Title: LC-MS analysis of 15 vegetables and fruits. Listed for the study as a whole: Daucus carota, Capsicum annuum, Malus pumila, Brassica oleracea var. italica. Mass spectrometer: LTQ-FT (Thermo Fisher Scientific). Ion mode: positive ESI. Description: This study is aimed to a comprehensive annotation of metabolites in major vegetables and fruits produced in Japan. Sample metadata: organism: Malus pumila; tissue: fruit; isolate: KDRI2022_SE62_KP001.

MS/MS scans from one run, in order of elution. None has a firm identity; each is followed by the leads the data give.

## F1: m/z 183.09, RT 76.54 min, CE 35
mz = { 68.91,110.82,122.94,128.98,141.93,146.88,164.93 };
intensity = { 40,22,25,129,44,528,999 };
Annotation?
Tentative composition C6H15O6+. The call may need more than this one scan.

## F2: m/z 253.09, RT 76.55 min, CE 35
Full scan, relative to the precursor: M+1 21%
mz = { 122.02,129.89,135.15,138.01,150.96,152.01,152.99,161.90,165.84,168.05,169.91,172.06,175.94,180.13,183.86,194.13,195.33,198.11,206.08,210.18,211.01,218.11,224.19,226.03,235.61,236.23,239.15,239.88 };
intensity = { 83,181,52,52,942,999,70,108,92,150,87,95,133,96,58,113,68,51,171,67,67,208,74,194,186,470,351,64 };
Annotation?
Tentative composition C16H13O3+. The call may need more than this one scan.

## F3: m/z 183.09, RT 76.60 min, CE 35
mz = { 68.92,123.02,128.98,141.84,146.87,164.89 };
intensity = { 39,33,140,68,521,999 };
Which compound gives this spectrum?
Tentative composition C6H15O6+. The call may need more than this one scan.

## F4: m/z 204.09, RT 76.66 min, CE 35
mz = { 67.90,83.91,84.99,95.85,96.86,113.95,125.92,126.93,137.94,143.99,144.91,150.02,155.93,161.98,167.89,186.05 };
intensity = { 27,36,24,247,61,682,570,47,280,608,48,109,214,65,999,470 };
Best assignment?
Tentative composition C8H14NO5+. The call may need more than this one scan.

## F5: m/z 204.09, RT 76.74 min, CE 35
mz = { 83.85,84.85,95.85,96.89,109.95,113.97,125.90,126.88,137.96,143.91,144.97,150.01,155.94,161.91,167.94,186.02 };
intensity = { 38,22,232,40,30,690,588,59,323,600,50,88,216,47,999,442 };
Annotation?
Tentative composition C8H14NO5+. The call may need more than this one scan.

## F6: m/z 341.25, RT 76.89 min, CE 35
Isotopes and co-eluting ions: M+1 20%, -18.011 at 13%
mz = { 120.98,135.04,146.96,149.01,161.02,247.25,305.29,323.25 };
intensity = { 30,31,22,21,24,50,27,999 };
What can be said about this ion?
Tentative composition C23H33O2+. The call may need more than this one scan.

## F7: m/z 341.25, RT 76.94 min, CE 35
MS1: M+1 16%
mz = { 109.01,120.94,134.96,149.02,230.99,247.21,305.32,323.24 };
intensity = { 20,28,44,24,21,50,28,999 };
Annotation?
Tentative composition C23H33O2+. The call may need more than this one scan. Confidence 0.80.

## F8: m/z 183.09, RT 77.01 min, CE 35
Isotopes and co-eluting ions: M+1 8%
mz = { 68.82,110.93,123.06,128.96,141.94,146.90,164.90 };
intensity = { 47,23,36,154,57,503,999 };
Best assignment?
Tentative composition C6H15O6+. The call may need more than this one scan.
